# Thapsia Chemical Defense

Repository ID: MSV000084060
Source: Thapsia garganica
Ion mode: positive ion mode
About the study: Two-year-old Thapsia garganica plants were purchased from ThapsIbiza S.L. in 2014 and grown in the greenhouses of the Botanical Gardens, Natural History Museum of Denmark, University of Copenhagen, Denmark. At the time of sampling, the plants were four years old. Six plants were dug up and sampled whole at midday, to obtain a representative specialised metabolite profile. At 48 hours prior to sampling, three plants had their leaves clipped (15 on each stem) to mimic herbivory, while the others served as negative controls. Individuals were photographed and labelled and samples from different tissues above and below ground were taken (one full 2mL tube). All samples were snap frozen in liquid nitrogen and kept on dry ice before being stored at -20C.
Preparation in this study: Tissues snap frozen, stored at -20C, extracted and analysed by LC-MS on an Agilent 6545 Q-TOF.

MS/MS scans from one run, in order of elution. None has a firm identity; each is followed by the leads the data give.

Scan(spectrum_id=1, precursor=471.2477, charge_state="1+", rt_sec=285, mass=[67.053, 95.086, 113.096, 134.981, 135.041, 209.019, 337.273, 359.258, 373.229, 377.268, 439.233, 440.231, 453.248, 454.316, 471.250], intensity=[4, 4, 4, 44, 1, 6, 21, 3, 2, 6, 3, 1, 2, 2, 100], ion=["C5H7+", "C7H11+", "C7H13O+", "CH5NaO4P+", "", "", "C21H37O3+", "", "", "C21H38NaO4+ (CH3O3P lost)", "", "", "", "", "C22H41NaO7P+ (precursor)"])
Call: [M+Na]+ of C22H41O7P; a weak lead is CCCCCC=CCC=CCCCCCCCC(=O)OCC(O)COP(=O)(O)OC or something close to it. Likely class: Glycerophospholipids. (p = 0.53).
Candidates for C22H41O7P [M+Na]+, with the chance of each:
  CCCCCC=CCC=CCCCCCCCC(=O)OCC(O)COP(=O)(O)OC (0.35)
  CCCCCC=CCC=CCCCCCCCC(=O)OC(CO)COP(=O)(O)OC (in silico) (0.06)
  something else (0.59)

Scan(spectrum_id=2, precursor=431.2549, charge_state="1+", rt_sec=286, mass=[69.070, 97.979, 129.053, 155.141, 161.132, 169.026, 169.135, 263.240, 278.086, 363.961, 384.652], intensity=[11, 3, 4, 5, 14, 100, 5, 3, 4, 8, 2], ion=["C5H9+", "", "C6H9O3+", "C10H19O+", "C12H17+", "C4H10O5P+", "", "", "", "", ""])
Call: Best ion formula, uncertain: C22H40O6P+. This ion alone may not settle the call. (p = 0.86)

Scan(spectrum_id=3, precursor=471.2477, charge_state="1+", rt_sec=287, mass=[67.054, 97.024, 109.101, 123.113, 134.981, 176.991, 197.153, 209.017, 237.228, 337.272, 338.273, 377.265, 439.217, 453.236, 468.699, 469.126, 469.462, 471.248], intensity=[3, 1, 3, 1, 29, 4, 2, 3, 1, 14, 2, 4, 4, 6, 1, 2, 1, 100], ion=["C5H7+", "", "C8H13+", "", "CH5NaO4P+", "C3H7NaO5P+", "C12H21O2+", "C4H11NaO6P+", "", "", "", "C21H38NaO4+ (CH3O3P lost)", "C21H37NaO6P+ (CH4O lost)", "C22H39NaO6P+ (H2O lost)", "", "", "", "C22H41NaO7P+ (precursor)"])
Call: [M+Na]+ of C22H41O7P; a weak lead is CCCCCC=CCC=CCCCCCCCC(=O)OCC(O)COP(=O)(O)OC or something close to it. (p = 0.52).
Candidates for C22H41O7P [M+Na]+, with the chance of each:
  CCCCCC=CCC=CCCCCCCCC(=O)OCC(O)COP(=O)(O)OC (0.34)
  CCCCCC=CCC=CCCCCCCCC(=O)OC(CO)COP(=O)(O)OC (in silico) (0.06)
  something else (0.60)

Scan(spectrum_id=4, precursor=471.2477, charge_state="1+", rt_sec=287, mass=[55.054, 57.068, 67.053, 81.070, 81.104, 83.086, 91.053, 91.075, 93.069, 95.083, 105.068, 109.099, 121.101, 134.980, 135.115, 147.117, 209.018, 254.016, 425.318], intensity=[16, 9, 11, 100, 5, 19, 28, 3, 12, 25, 15, 19, 8, 13, 8, 6, 7, 7, 2], ion=["C4H7+", "C4H9+", "C5H7+", "C6H9+", "", "C6H11+", "C7H7+", "", "C7H9+", "", "C8H9+", "", "C9H13+", "CH5NaO4P+", "", "C11H15+", "C4H11NaO6P+", "", ""])
Call: [M+Na]+ of C22H41O7P; a weak lead is CCCCCC=CCC=CCCCCCCCC(=O)OCC(O)COP(=O)(O)OC or something close to it. (p = 0.50).
Candidates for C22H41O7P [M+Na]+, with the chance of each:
  CCCCCC=CCC=CCCCCCCCC(=O)OCC(O)COP(=O)(O)OC (0.29)
  CCCCCC=CCC=CCCCCCCCC(=O)OC(CO)COP(=O)(O)OC (in silico) (0.04)
  something else (0.67)

Scan(spectrum_id=5, precursor=242.2839, charge_state="1+", rt_sec=287, mass=[43.055, 43.070, 57.069, 64.975, 71.084, 85.100, 131.036, 131.094, 180.116, 207.173, 225.865, 242.284], intensity=[11, 2, 9, 5, 14, 9, 11, 1, 1, 1, 2, 100], ion=["C3H7+", "", "C4H9+", "", "C5H11+", "", "", "", "", "", "", "C16H36N+ (precursor)"])
Call: The ion is C16H36N+. This scan alone may not settle the call. (p = 0.98)

Scan(spectrum_id=6, precursor=431.2549, charge_state="1+", rt_sec=287, mass=[111.080, 155.009, 169.026, 169.086, 169.898, 203.179, 245.226, 257.187, 263.236, 263.267, 313.272, 431.260], intensity=[16, 3, 100, 4, 3, 5, 4, 6, 26, 3, 3, 23], ion=["C7H11O+", "", "C4H10O5P+", "", "", "C15H23+", "", "", "C18H31O+", "", "", ""])
Call: Best ion formula, uncertain: C22H40O6P+. This ion alone may not settle the call. (p = 0.86)

Scan(spectrum_id=7, precursor=431.2549, charge_state="1+", rt_sec=287, mass=[59.050, 67.053, 113.000, 169.026, 169.189, 171.062, 263.053, 371.076], intensity=[4, 11, 22, 100, 4, 6, 4, 10], ion=["C3H7O+", "C5H7+", "CH6O4P+", "C4H10O5P+", "", "", "", ""])
Call: Best ion formula, uncertain: C22H40O6P+. This ion alone may not settle the call. (p = 0.85)

Scan(spectrum_id=8, precursor=449.2656, charge_state="1+", rt_sec=288, mass=[45.033, 54.891, 55.054, 57.033, 57.070, 67.053, 69.069, 71.048, 73.026, 73.064, 79.054, 81.070, 81.114, 83.051, 83.085, 91.053, 93.072, 95.085, 109.100, 112.999, 113.040, 113.975, 121.101, 123.116, 145.098, 169.026, 349.823], intensity=[9, 2, 19, 14, 8, 31, 18, 4, 5, 4, 14, 42, 2, 9, 18, 8, 8, 17, 11, 100, 5, 2, 5, 4, 3, 10, 6], ion=["C2H5O+", "", "C4H7+", "C3H5O+", "C4H9+", "C5H7+", "C5H9+", "C4H7O+", "", "C4H9O+", "C6H7+", "C6H9+", "", "", "C6H11+", "C7H7+", "", "C7H11+", "C8H13+", "CH6O4P+", "", "", "C9H13+", "", "", "C4H10O5P+", ""])
Call: [M+H]+ of C22H41O7P; a weak lead is CCCCCC=CCC=CCCCCCCCC(=O)OCC(O)COP(=O)(O)OC or something close to it. Likely class: Glycerophospholipids. (p = 0.52).
Candidates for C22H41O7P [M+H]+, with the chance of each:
  CCCCCC=CCC=CCCCCCCCC(=O)OCC(O)COP(=O)(O)OC (0.45)
  something else (0.55)

Scan(spectrum_id=9, precursor=471.2477, charge_state="1+", rt_sec=289, mass=[55.054, 56.060, 71.086, 83.084, 93.069, 95.084, 131.086, 134.981, 135.043, 135.066, 161.131, 207.138, 209.016, 275.104, 337.273, 359.253, 377.267, 439.222, 453.233, 468.939, 471.247], intensity=[3, 4, 1, 3, 3, 5, 2, 47, 1, 1, 1, 2, 6, 1, 9, 1, 4, 4, 3, 2, 100], ion=["C4H7+", "", "", "", "C7H9+", "C7H11+", "", "CH5NaO4P+", "", "", "", "C13H19O2+", "", "", "C21H37O3+", "", "C21H38NaO4+ (CH3O3P lost)", "C21H37NaO6P+ (CH4O lost)", "C22H39NaO6P+ (H2O lost)", "", "C22H41NaO7P+ (precursor)"])
Call: [M+Na]+ of C22H41O7P; a weak lead is CCCCCC=CCC=CCCCCCCCC(=O)OCC(O)COP(=O)(O)OC or something close to it. Likely class: Glycerophospholipids. (p = 0.52).
Candidates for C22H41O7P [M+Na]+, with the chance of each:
  CCCCCC=CCC=CCCCCCCCC(=O)OCC(O)COP(=O)(O)OC (0.34)
  CCCCCC=CCC=CCCCCCCCC(=O)OC(CO)COP(=O)(O)OC (in silico) (0.06)
  something else (0.60)

Scan(spectrum_id=10, precursor=471.2477, charge_state="1+", rt_sec=289, mass=[55.053, 57.032, 57.056, 57.074, 69.069, 83.084, 91.055, 95.086, 118.921, 121.101, 121.142, 123.117, 134.982, 135.039, 191.125, 237.967, 238.032], intensity=[100, 61, 4, 4, 53, 39, 6, 19, 17, 77, 4, 20, 94, 5, 5, 40, 3], ion=["C4H7+", "C3H5O+", "", "", "C5H9+", "C6H11+", "", "C7H11+", "", "C9H13+", "", "C9H15+", "CH5NaO4P+", "", "", "", ""])
Call: [M+Na]+ of C22H41O7P; a weak lead is CCCCCC=CCC=CCCCCCCCC(=O)OCC(O)COP(=O)(O)OC or something close to it. This scan alone may not settle the call. (p = 0.50).
Candidates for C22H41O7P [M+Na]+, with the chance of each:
  CCCCCC=CCC=CCCCCCCCC(=O)OCC(O)COP(=O)(O)OC (0.37)
  CCCCCC=CCC=CCCCCCCCC(=O)OC(CO)COP(=O)(O)OC (in silico) (0.04)
  something else (0.59)

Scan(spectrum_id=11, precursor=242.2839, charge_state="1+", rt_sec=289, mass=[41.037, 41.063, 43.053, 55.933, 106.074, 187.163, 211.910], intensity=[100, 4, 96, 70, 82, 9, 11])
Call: The ion is C16H36N+.

Scan(spectrum_id=12, precursor=449.2656, charge_state="1+", rt_sec=290, mass=[95.086, 109.065, 112.999, 113.094, 123.079, 137.098, 169.026, 187.039, 245.228, 263.237, 267.103, 337.274, 431.257, 431.394], intensity=[2, 3, 6, 3, 4, 4, 81, 6, 9, 20, 5, 100, 18, 3], ion=["", "", "CH6O4P+", "", "", "", "C4H10O5P+", "C11H7O3+", "", "C18H31O+", "", "C21H37O3+", "C22H40O6P+ (H2O lost)", ""])
Call: [M+H]+ of C22H41O7P; a weak lead is CCCCCC=CCC=CCCCCCCCC(=O)OCC(O)COP(=O)(O)OC or something close to it. Likely class: Glycerophospholipids. (p = 0.53).
Candidates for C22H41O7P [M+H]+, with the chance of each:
  CCCCCC=CCC=CCCCCCCCC(=O)OCC(O)COP(=O)(O)OC (0.43)
  CCCCCC=CCC=CCCCCCCCC(=O)OC(CO)COP(=O)(O)OC (in silico) (0.05)
  something else (0.52)

Scan(spectrum_id=13, precursor=449.2656, charge_state="1+", rt_sec=290, mass=[43.054, 57.032, 67.054, 69.069, 81.069, 95.086, 99.080, 107.084, 109.100, 113.000, 113.059, 119.086, 121.102, 123.120, 125.097, 137.130, 147.120, 163.148, 169.026, 169.094, 185.132, 187.036, 189.163, 245.225, 263.236, 337.273, 338.274, 415.037], intensity=[7, 10, 4, 4, 7, 6, 15, 4, 7, 53, 6, 8, 8, 5, 7, 8, 4, 9, 100, 4, 4, 4, 10, 18, 29, 91, 11, 5], ion=["C3H7+", "C3H5O+", "C5H7+", "C5H9+", "C6H9+", "C7H11+", "C6H11O+", "C8H11+", "C8H13+", "CH6O4P+", "C6H9O2+", "C9H11+", "", "", "", "", "", "C12H19+", "C4H10O5P+", "", "", "", "C14H21+", "C18H29+", "C18H31O+", "C21H37O3+", "", ""])
Call: Likely formula C22H41O7P ([M+H]+, ion C22H42O7P+). (p = 0.90).
Candidates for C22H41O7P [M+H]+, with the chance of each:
  CCCCCC=CCC=CCCCCCCCC(=O)OCC(O)COP(=O)(O)OC (0.48)
  CCCCCC=CCC=CCCCCCCCC(=O)OC(CO)COP(=O)(O)OC (in silico) (0.05)
  something else (0.47)

Scan(spectrum_id=14, precursor=449.2656, charge_state="1+", rt_sec=290, mass=[41.039, 43.054, 55.054, 57.034, 57.070, 59.058, 67.054, 67.095, 69.070, 73.029, 81.070, 83.084, 93.069, 95.086, 105.070, 107.086, 109.102, 113.000, 113.057, 119.085, 136.947, 169.025, 169.051, 186.222, 337.283], intensity=[6, 6, 15, 13, 19, 8, 59, 2, 22, 5, 25, 9, 2, 37, 3, 2, 28, 100, 4, 5, 2, 16, 2, 8, 3], ion=["C3H5+", "C3H7+", "C4H7+", "C3H5O+", "C4H9+", "", "C5H7+", "", "C5H9+", "C3H5O2+", "C6H9+", "C6H11+", "", "C7H11+", "", "", "C8H13+", "CH6O4P+", "", "C9H11+", "", "C4H10O5P+", "", "", ""])
Call: [M+H]+ of C22H41O7P; a weak lead is CCCCCC=CCC=CCCCCCCCC(=O)OCC(O)COP(=O)(O)OC or something close to it. Likely class: Glycerophospholipids. (p = 0.52).
Candidates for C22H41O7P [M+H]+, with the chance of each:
  CCCCCC=CCC=CCCCCCCCC(=O)OCC(O)COP(=O)(O)OC (0.46)
  something else (0.54)

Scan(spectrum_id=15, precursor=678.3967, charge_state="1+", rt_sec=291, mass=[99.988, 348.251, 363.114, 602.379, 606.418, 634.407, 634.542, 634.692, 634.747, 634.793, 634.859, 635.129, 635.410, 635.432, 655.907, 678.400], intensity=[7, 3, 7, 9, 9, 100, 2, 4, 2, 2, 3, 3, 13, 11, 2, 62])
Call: Mass differences fit CO2 to 634.407. Candidate ion formulas, none certain: C33H61NO11P+, score 0.12.

Scan(spectrum_id=16, precursor=471.2477, charge_state="1+", rt_sec=291, mass=[67.054, 95.084, 134.981, 135.044, 177.082, 185.010, 209.021, 265.857, 337.273, 337.974, 338.030, 359.256, 377.263, 378.038, 378.262, 402.251, 425.320, 427.280, 440.926, 453.238, 454.234, 468.490, 468.542, 468.953, 471.248], intensity=[3, 4, 18, 1, 1, 4, 3, 1, 11, 1, 1, 9, 5, 1, 2, 1, 1, 1, 1, 1, 1, 1, 1, 1, 100], ion=["C5H7+", "C7H11+", "CH5NaO4P+", "", "", "", "", "", "C21H37O3+", "", "", "C21H36NaO3+", "C21H38NaO4+ (CH3O3P lost)", "", "", "", "", "", "", "C22H39NaO6P+ (H2O lost)", "", "", "", "", "C22H41NaO7P+ (precursor)"])
Call: [M+Na]+ of C22H41O7P; a weak lead is CCCCCC=CCC=CCCCCCCCC(=O)OCC(O)COP(=O)(O)OC or something close to it. Likely class: Glycerophospholipids. (p = 0.52).
Candidates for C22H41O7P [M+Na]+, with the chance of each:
  CCCCCC=CCC=CCCCCCCCC(=O)OCC(O)COP(=O)(O)OC (0.33)
  CCCCCC=CCC=CCCCCCCCC(=O)OC(CO)COP(=O)(O)OC (in silico) (0.06)
  something else (0.61)

Scan(spectrum_id=17, precursor=471.2477, charge_state="1+", rt_sec=292, mass=[43.053, 59.048, 93.068, 133.100, 134.981, 135.015, 186.219, 191.002, 209.017, 221.155, 337.271, 359.259, 377.263, 378.423, 380.172, 439.219, 453.237, 468.438, 468.759, 469.033, 471.248], intensity=[1, 3, 2, 1, 20, 1, 3, 1, 5, 3, 5, 2, 4, 2, 1, 9, 4, 1, 1, 1, 100], ion=["", "C3H7O+", "C7H9+", "", "CH5NaO4P+", "", "", "", "C4H11NaO6P+", "", "", "", "C21H38NaO4+ (CH3O3P lost)", "", "", "C21H37NaO6P+ (CH4O lost)", "C22H39NaO6P+ (H2O lost)", "", "", "", "C22H41NaO7P+ (precursor)"])
Call: [M+Na]+ of C22H41O7P; a weak lead is CCCCCC=CCC=CCCCCCCCC(=O)OCC(O)COP(=O)(O)OC or something close to it. (p = 0.51).
Candidates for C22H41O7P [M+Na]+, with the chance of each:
  CCCCCC=CCC=CCCCCCCCC(=O)OCC(O)COP(=O)(O)OC (0.42)
  CCCCCC=CCC=CCCCCCCCC(=O)OC(CO)COP(=O)(O)OC (in silico) (0.04)
  something else (0.54)

Scan(spectrum_id=18, precursor=471.2477, charge_state="1+", rt_sec=292, mass=[43.053, 56.056, 67.054, 67.080, 69.068, 71.906, 81.068, 83.084, 95.083, 109.101, 109.136, 131.084, 131.120, 131.140, 133.101, 133.159, 134.981, 135.116, 163.109, 189.161, 189.190, 246.964, 247.035, 249.160, 301.253, 439.221, 445.250, 471.246], intensity=[28, 13, 94, 3, 10, 45, 56, 46, 33, 45, 3, 45, 3, 3, 60, 2, 100, 8, 44, 34, 4, 45, 2, 24, 12, 18, 8, 2], ion=["", "", "C5H7+", "", "", "", "", "C6H11+", "", "C8H13+", "", "", "", "", "C10H13+", "", "CH5NaO4P+", "C10H15+", "C9H16NaO+", "", "", "", "", "", "C21H33O+", "C21H37NaO6P+ (CH4O lost)", "", "C22H41NaO7P+ (precursor)"])
Call: Likely formula C22H41O7P ([M+Na]+, ion C22H41NaO7P+). This scan alone may not settle the call. (p = 0.73).
Candidates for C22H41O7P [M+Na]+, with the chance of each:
  CCCCCC=CCC=CCCCCCCCC(=O)OCC(O)COP(=O)(O)OC (0.28)
  something else (0.72)

Scan(spectrum_id=19, precursor=449.2656, charge_state="1+", rt_sec=293, mass=[83.085, 95.085, 112.998, 133.097, 155.008, 161.131, 167.141, 169.025, 187.036, 245.224, 263.236, 264.237, 306.131, 337.273, 337.339, 338.279, 363.195, 431.255], intensity=[5, 5, 16, 5, 3, 4, 2, 77, 5, 3, 26, 3, 3, 100, 3, 3, 5, 22], ion=["C6H11+", "C7H11+", "CH6O4P+", "", "", "", "", "C4H10O5P+", "C4H12O6P+", "", "C18H31O+", "", "", "C21H37O3+", "", "", "", "C22H40O6P+ (H2O lost)"])
Call: [M+H]+ of C22H41O7P; a weak lead is CCCCCC=CCC=CCCCCCCCC(=O)OCC(O)COP(=O)(O)OC or something close to it. (p = 0.52).
Candidates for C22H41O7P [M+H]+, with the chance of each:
  CCCCCC=CCC=CCCCCCCCC(=O)OCC(O)COP(=O)(O)OC (0.34)
  CCCCCC=CCC=CCCCCCCCC(=O)OC(CO)COP(=O)(O)OC (in silico) (0.04)
  something else (0.62)
